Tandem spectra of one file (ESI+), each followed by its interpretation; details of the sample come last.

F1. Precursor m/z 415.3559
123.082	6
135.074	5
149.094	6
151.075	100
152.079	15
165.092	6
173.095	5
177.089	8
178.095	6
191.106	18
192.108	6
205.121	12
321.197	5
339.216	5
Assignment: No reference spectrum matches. Tentative formulas, best first: C28H47O2+ (39% of fragment height). Assuming C28H47O2+: fragment formulas: 205.121 C13H17O2+, 191.106 C12H15O2+, 173.095 C12H13O+, 165.092 C10H13O2+, 151.075 C9H11O2+. RT 704 s.

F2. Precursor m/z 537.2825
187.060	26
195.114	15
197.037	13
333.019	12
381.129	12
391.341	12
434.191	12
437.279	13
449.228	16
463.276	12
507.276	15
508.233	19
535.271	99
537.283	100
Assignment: Ion formula probably C33H37N4O3+. This scan alone may not settle the call. RT 717 s.

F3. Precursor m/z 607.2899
321.211	4
322.215	7
327.225	5
339.219	4
340.225	6
357.233	3 [C25H29N2+]
460.224	3
461.231	5
487.254	3
547.269	25 [C34H35N4O3+ (loss of C2H4O2)]
548.270	19 [C35H36N2O4+•]
549.271	3
579.300	3
607.289	100 [C36H39N4O5+ (precursor)]
Assignment: Ion formula probably C36H39N4O5+. (p = 0.76). RT 698 s.

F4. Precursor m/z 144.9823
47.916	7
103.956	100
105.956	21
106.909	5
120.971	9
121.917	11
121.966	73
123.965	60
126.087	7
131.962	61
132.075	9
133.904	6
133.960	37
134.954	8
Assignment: Reads as inorganic or metal-containing ion. (p = 0.80). RT 897 s.

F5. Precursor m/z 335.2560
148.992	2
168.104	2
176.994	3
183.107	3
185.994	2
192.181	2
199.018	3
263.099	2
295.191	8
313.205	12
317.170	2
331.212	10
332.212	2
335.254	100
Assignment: Ion formula C19H36NaO3+; adduct and structure open. Another ion of the same compound would help confirm this. RT 673 s.

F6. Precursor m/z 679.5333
176.145	7
177.119	7
312.172	7 [C16H27NO3P+]
321.205	9 [C19H29O4+]
326.305	10 [C20H40NO2+]
337.275	9
368.713	7
397.733	8
434.269	7
538.516	100 [C34H68NO3+ (loss of C2H8NO4P)]
539.522	21
540.515	9
677.448	7
677.491	7
Assignment: A weak lead: PE-Cer 34:0;O3, C36H75N2O7P, [M+H]+. This scan alone may not settle the call. (p = 0.58). RT 716 s.

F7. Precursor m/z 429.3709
135.080	7 [C9H11O+]
137.095	11 [C9H13O+]
149.098	10
163.112	19 [C11H15O+]
164.083	15 [C10H12O2+•]
165.090	100 [C10H13O2+]
166.094	9
175.109	5
177.090	17 [C11H13O2+]
191.106	22 [C12H15O2+]
205.120	10
289.214	6 [C19H29O2+ (loss of C10H20)]
401.333	5
429.370	11 [C29H49O2+ (precursor)]
Assignment: C29H49O2+; most likely C29H48O2 as [M+H]+. No structure assigned. (p = 0.72). RT 825 s.
Chance of each structure for C29H48O2 [M+H]+: C=C(C)CCCC(C)CCCC(C)CCCC1(C)CCc2c(C)c(O)c(C)c(C)c2O1, p=0.30; C=C(C)C(CCC(C)CCCC(C)C)CCC1(C)CCc2c(C)c(O)c(C)c(C)c2O1, p=0.03; not listed, p=0.67

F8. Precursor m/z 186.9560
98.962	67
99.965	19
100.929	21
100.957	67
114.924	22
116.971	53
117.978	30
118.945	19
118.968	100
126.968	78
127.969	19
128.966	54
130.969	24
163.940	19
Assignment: Reads as inorganic or metal-containing ion. This scan alone may not settle the call. (p = 0.78). RT 993 s.

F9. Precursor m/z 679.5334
175.131	11
195.098	9
241.043	8
271.093	8
321.220	8
326.302	17
383.232	11 [C16H36N2O6P+]
395.071	9
508.448	8 [C28H63NO4P+ (loss of C8H13NO3)]
520.503	10
538.515	100 [C34H68NO3+ (loss of C2H8NO4P)]
539.518	36
641.430	10
677.460	10
Assignment: A weak lead: PE-Cer 34:0;O3, C36H75N2O7P, [M+H]+. (p = 0.58). RT 710 s.

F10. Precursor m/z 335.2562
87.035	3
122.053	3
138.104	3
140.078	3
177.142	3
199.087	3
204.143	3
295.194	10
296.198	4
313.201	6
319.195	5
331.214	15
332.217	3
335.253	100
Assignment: Ion formula C19H36NaO3+; adduct and structure open. Another ion of the same compound would help confirm this. RT 674 s.

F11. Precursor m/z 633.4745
135.117	18 [C10H15+]
149.133	11 [C11H17+]
247.241	46 [C18H31+]
248.244	48
265.252	48 [C18H33O+]
266.255	52
297.277	100 [C19H37O2+]
298.281	88
299.283	19
319.193	64 [C16H31O4S+]
320.196	15
321.238	58
337.204	67 [C16H33O5S+]
338.207	13
Assignment: Ion formula probably C35H69O7S+. (p = 0.63). RT 658 s.

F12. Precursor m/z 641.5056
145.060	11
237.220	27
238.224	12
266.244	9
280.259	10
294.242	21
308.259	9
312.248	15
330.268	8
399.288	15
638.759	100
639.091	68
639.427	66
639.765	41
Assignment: Ion formula C36H69N2O7+; adduct and structure open. This scan alone may not settle the call. Much of the strong signal is not assigned to this ion. RT 794 s.

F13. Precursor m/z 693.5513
284.284	11
308.294	6 [C20H38NO+]
322.316	5
326.301	18
339.270	8 [C24H35O+]
357.279	11 [C24H37O2+]
527.828	5
534.527	10 [C35H68NO2+ (loss of C2H10NO5P)]
552.531	100 [C35H70NO3+ (loss of C2H8NO4P)]
553.535	42
554.531	10
555.540	7
650.511	6 [C35H73NO7P+ (loss of C2H5N)]
691.491	6
Assignment: Ion formula probably C37H78N2O7P+. (p = 0.51). RT 729 s.

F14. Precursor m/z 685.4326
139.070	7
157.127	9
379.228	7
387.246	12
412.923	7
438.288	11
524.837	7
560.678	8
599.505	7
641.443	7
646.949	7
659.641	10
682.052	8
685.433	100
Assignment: Ion formula probably C42H63NaO4P+. Another ion of the same compound would help confirm this. RT 886 s.

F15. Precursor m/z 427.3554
137.094	11
149.095	15 [C10H13O+]
163.111	18 [C11H15O+]
165.090	100 [C10H13O2+]
166.093	16
175.111	9 [C12H15O+]
177.091	16 [C11H13O2+]
179.103	11
190.094	9
191.107	17 [C12H15O2+]
203.106	10 [C13H15O2+]
204.115	9
205.121	24 [C13H17O2+]
231.137	11 [C15H19O2+ (loss of C14H28)]
Assignment: C29H47O2+; most likely C29H46O2 as [M+H]+. No structure assigned. (p = 0.83). RT 660 s.
Chance of each structure for C29H46O2 [M+H]+: CC(C)=CCCC(C)=CCCC(C)CCCC1(C)CCc2c(C)c(O)c(C)c(C)c2O1, p=0.49; CC(C)=CCCC(C)=CCCC(C)=CCCC(C)CCc1c(C)c(O)c(C)c(C)c1O, p=0.04; C=CC(C(C)CCC=C(C)CCCC(C)C)C1(C)CCc2c(C)c(O)c(C)c(C)c2O1, p=0.04; not listed, p=0.43

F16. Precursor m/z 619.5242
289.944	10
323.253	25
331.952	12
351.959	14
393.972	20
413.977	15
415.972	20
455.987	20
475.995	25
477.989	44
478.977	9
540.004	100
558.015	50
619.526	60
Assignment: Ion formula probably C39H71O5+. This scan alone may not settle the call. Much of the strong signal is not assigned to this ion. RT 853 s.

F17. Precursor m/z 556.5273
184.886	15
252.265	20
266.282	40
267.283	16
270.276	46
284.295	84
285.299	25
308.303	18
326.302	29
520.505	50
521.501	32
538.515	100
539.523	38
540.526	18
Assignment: C34H70NO4+; most likely C34H69NO4 as [M+H]+. No structure assigned. RT 795 s.

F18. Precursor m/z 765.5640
245.153	8 [C16H21O2+]
309.256	37 [C23H33+]
310.263	13 [C23H34+•]
311.265	10
337.252	29 [C24H33O+]
339.265	14
355.262	100 [C24H35O2+]
356.264	31
357.277	79 [C24H37O2+]
358.280	17
373.271	26 [C24H37O3+]
374.276	8
729.546	39 [C48H73O5+ (loss of 2 H2O)]
730.550	16
Assignment: Ion formula probably C48H77O7+. (p = 0.51). RT 677 s.
Chance of each structure for C48H76O7 [M+H]+: CC(CCC(=O)OC1CCC2(C)C(CCC3C2CC(O)C2(C)C(C(C)CCC(=O)O)CCC32)C1)C1CCC2C3CCC4CC(O)CCC4(C)C3CC(=O)C12C, p=0.24; not listed, p=0.76

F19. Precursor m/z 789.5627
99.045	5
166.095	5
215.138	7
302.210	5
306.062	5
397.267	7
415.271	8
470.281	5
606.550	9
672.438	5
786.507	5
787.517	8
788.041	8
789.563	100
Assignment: Ion formula C48H78NaO7+; adduct and structure open. Another ion of the same compound would help confirm this. RT 715 s.

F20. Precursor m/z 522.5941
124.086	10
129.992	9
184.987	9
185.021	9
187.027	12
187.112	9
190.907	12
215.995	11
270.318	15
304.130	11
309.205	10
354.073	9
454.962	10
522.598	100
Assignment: Ion formula probably C36H76N+. RT 899 s.

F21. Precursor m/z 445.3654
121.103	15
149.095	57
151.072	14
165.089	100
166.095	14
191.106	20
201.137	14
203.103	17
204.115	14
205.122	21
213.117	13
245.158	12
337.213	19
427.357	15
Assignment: Ion formula C29H49O3+; adduct and structure open. Much of the strong signal is not assigned to this ion. RT 662 s.

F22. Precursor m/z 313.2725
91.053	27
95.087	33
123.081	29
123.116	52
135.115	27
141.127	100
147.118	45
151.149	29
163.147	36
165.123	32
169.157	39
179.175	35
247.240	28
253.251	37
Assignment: Ion formula C19H37O3+; adduct and structure open. This scan alone may not settle the call. RT 675 s.

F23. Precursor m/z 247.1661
107.062	7
124.087	100 [C6H10N3+ (loss of C6H9N3)]
125.088	6
125.902	2
126.096	2
148.087	35 [C8H10N3+ (loss of C4H9N3)]
149.091	3
164.090	2
165.113	23 [C8H13N4+ (loss of C4H6N2)]
166.116	2
179.980	2
189.114	3
201.140	2
206.141	4 [C10H16N5+ (loss of C2H3N)]
Assignment: Ion formula probably C12H19N6+. (p = 0.74). RT 978 s.

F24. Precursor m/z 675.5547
135.117	6 [C10H15+]
149.134	6
163.145	7
215.178	6 [C16H23+]
221.150	7
247.167	9
261.185	8 [C17H25O2+]
265.251	16 [C18H33O+]
283.262	9 [C18H35O2+]
311.272	7 [C23H35+]
339.265	20 [C24H35O+]
357.277	100 [C24H37O2+]
358.283	34
359.281	8
Assignment: C42H75O6+; most likely C42H74O6 as [M+H]+. No structure assigned. (p = 0.87). RT 782 s.
Chance of each structure for C42H74O6 [M+H]+: CCCCCCC(O)CCCCCCCCCCC(=O)OC1CCC2(C)C(CCC3C2CC(O)C2(C)C(C(C)CCC(=O)O)CCC32)C1 (in silico), p=0.08; CCCCCCC(O)CCCCCCCCCCC(=O)OC1CCC2(C)C(C1)CC(O)C1C2CCC2(C)C(C(C)CCC(=O)O)CCC12 (in silico), p=0.06; not listed, p=0.86

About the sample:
Organism: Homo sapiens
MS platform: maXis
Material: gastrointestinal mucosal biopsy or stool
Method: aqueous extract, maXis
Data set: Human dataset
Keywords: Human, Gastrointestinal tract
Repository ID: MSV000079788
